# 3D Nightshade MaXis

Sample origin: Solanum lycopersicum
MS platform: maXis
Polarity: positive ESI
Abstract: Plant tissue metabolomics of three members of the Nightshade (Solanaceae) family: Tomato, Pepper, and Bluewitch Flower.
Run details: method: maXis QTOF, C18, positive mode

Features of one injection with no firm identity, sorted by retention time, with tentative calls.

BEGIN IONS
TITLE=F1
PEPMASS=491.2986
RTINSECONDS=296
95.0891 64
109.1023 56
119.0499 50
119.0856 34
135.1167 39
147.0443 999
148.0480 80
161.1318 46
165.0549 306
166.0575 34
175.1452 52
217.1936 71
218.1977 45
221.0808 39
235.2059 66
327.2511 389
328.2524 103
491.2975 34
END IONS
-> Ion C28H43O7+, likely [M+H]+ of C28H42O7; structure open. (p = 0.85).
Peak assignments: m/z 109.1023 C8H13+ | m/z 119.0499 C8H7O+ | m/z 147.0443 C9H7O2+ | m/z 161.1318 C12H17+ | m/z 165.0549 C9H9O3+ | m/z 217.1936 C16H25+ | m/z 235.2059 C16H27O+ | m/z 327.2511 C19H35O4+ | m/z 491.2975 precursor

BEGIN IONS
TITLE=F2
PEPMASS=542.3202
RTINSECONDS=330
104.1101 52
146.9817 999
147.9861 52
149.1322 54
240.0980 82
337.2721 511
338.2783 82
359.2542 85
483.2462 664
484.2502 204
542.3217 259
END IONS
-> Ion C26H50NNaO7P+, likely [M+Na]+ of C26H50NO7P; structure open. Class: Glycerophospholipids. (p = 0.99).
Peak assignments: m/z 146.9817 C2H5NaO4P+ | m/z 149.1322 C11H17+ | m/z 359.2542 C21H36NaO3+ | m/z 483.2462 C23H41NaO7P+ (loss of C3H9N) | m/z 542.3217 precursor

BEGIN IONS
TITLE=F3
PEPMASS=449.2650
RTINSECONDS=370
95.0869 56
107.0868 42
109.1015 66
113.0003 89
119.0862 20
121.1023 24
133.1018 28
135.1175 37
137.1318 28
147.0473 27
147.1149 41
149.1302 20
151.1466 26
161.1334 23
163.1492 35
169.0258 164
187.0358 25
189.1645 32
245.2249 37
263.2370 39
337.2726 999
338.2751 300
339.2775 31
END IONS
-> [M+H]+ of C22H41O7P; a weak lead is CCCCCC=CCC=CCCCCCCCC(=O)OCC(O)COP(=O)(O)OC or something close to it. Class: Glycerophospholipids. (p = 0.60).
Candidates for C22H41O7P [M+H]+, with the chance of each: CCCCCC=CCC=CCCCCCCCC(=O)OCC(O)COP(=O)(O)OC 60% | CCCCCC=CCC=CCCCCCCCC(=O)OC(CO)COP(=O)(O)OC (in silico) 4% | something else 36%
Peak assignments: m/z 95.0869 C7H11+ | m/z 107.0868 C8H11+ | m/z 109.1015 C8H13+ | m/z 113.0003 CH6O4P+ | m/z 169.0258 C4H10O5P+ | m/z 337.2726 C21H37O3+

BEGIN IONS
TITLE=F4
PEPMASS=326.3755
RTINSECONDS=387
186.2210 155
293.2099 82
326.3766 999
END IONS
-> [M]+ of C22H48N; a weak lead is Didecyl-dimethylammonium, CCCCCCCCCC[N+](C)(C)CCCCCCCCCC or something close to it. Class: Organonitrogen compounds. A better scan would help confirm this. (p = 0.63).
Candidates for C22H48N [M]+, with the chance of each: Didecyl-dimethylammonium, CCCCCCCCCC[N+](C)(C)CCCCCCCCCC 63% | something else 37%
Peak assignments: m/z 186.2210 C12H28N+ | m/z 326.3766 precursor

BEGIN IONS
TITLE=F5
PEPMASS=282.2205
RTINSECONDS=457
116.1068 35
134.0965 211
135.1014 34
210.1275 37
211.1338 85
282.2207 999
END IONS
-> Ion C20H28N+, likely [M+H]+ of C20H27N; structure open. (p = 0.88).
Candidates for C20H27N [M+H]+, with the chance of each: DBDPA, CC(C)(C)c1ccc(Nc2ccc(C(C)(C)C)cc2)cc1 46% | N-phenyl-4-(2,4,4-trimethylpentan-2-yl)aniline, CC(C)(C)CC(C)(C)c1ccc(Nc2ccccc2)cc1 32% | N-butan-2-yl-2,4,6-trimethyl-N-(4-methylphenyl)aniline, CCC(C)N(c1ccc(C)cc1)c1c(C)cc(C)cc1C 4% | something else 18%
Peak assignments: m/z 134.0965 C9H12N+ | m/z 210.1275 C15H16N+ (loss of C5H12) | m/z 282.2207 precursor

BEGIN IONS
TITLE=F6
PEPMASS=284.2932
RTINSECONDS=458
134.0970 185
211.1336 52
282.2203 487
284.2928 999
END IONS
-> Tentative composition C18H38NO+.

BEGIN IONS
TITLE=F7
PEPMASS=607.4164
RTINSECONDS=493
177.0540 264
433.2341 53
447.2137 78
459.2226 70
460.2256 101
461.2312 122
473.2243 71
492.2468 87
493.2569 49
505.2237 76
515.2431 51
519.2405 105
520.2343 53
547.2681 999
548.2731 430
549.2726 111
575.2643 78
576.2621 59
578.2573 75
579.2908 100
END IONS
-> Composition C35H59O8+; not identified further. A better scan would help confirm this.

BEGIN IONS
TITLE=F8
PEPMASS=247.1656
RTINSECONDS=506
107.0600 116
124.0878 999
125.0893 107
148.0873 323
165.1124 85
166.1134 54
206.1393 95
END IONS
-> Tentative composition C12H19N6+. (p = 0.74).
Peak assignments: m/z 107.0600 C6H7N2+ | m/z 124.0878 C6H10N3+ | m/z 148.0873 C8H10N3+ (loss of C4H9N3) | m/z 165.1124 C8H13N4+ (loss of C4H6N2) | m/z 206.1393 C10H16N5+ (loss of C2H3N)
